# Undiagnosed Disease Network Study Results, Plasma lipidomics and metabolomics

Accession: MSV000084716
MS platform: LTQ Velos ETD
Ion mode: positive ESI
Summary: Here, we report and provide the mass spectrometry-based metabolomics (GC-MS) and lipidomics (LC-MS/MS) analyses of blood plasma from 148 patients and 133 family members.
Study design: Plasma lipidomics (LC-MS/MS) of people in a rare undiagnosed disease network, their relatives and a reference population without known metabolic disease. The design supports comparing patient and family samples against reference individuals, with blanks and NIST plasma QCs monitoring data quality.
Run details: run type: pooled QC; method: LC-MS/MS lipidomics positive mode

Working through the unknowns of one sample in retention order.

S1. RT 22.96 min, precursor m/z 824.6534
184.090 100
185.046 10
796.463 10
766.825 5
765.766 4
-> Ion formula probably C48H91NO7P+. A better scan would help confirm this.

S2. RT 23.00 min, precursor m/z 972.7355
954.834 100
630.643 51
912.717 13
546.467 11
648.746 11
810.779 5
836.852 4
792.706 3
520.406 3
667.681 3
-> Ion formula probably C54H102NO13+. A better scan would help confirm this.

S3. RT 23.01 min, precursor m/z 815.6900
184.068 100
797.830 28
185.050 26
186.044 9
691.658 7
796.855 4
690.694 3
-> Ion formula probably C47H94N2O6P+. The selected precursor is its M+2 isotope peak.

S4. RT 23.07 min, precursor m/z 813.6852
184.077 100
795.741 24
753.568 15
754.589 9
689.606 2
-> Likely the lipid SM 42:2;O2 (C47H93N2O6P, [M+H]+). A better scan would help confirm this. Estimated probability 0.83.
Fragment ions: 184.077 C12H10NO+

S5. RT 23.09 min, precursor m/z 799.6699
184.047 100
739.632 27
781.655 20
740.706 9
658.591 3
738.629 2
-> Ion formula probably C46H92N2O6P+. A better scan would help confirm this.

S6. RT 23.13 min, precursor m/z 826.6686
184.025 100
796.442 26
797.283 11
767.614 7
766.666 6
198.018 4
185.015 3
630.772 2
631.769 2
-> Ion formula probably C48H93NO7P+. A better scan would help confirm this.

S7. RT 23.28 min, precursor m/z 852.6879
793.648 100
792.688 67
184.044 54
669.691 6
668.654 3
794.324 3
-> Ion formula probably C50H95NO7P+. A better scan would help confirm this. Estimated probability 0.72.
Fragment ions: 669.691 C47H89O+ | 793.648 C48H90O6P+

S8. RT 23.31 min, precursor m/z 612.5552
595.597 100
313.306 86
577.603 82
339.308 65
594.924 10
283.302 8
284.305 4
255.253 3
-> The ion is C37H74NO5+. A better scan would help confirm this. Much of the strong signal is not assigned to this ion.

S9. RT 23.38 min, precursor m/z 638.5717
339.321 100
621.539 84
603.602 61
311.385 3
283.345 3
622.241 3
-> Ion formula probably C39H76NO5+. Much of the strong signal is not assigned to this ion.

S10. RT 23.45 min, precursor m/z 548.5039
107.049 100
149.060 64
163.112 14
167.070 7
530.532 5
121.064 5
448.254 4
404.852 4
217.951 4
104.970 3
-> [M+NH4]+ of C35H62O3; probably Irganox 1076, CCCCCCCCCCCCCCCCCCOC(=O)CCc1cc(C(C)(C)C)c(O)c(C(C)(C)C)c1 or a near isomer. Estimated probability 0.80.
Fragment ions: 107.049 C7H7O+ | 121.064 C8H9O+ | 149.060 C9H9O2+ | 163.112 C11H15O+ | 167.070 C9H11O3+
Candidates for C35H62O3 [M+NH4]+, with the chance of each: Irganox 1076, CCCCCCCCCCCCCCCCCCOC(=O)CCc1cc(C(C)(C)C)c(O)c(C(C)(C)C)c1: 80% | something else: 20%

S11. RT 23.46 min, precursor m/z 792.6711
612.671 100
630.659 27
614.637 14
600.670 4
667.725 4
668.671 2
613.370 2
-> The ion is C48H90NO7+. A better scan would help confirm this.

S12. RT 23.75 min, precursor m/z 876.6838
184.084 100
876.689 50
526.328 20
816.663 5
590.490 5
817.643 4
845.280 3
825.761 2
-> Ion formula probably C52H95NO7P+. A better scan would help confirm this.

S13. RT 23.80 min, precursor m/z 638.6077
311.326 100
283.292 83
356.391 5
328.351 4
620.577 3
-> Ion formula probably C40H80NO4+. A better scan would help confirm this. Much of the strong signal is not assigned to this ion.

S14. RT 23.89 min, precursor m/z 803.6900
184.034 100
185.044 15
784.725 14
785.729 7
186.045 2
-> Ion formula probably C46H94N2O6P+. The selected precursor is its M+2 isotope peak.

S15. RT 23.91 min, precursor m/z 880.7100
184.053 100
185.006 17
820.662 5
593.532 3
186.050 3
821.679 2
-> Ion formula probably C52H97NO7P+. The selected precursor is its M+2 isotope peak. Estimated probability 0.51.
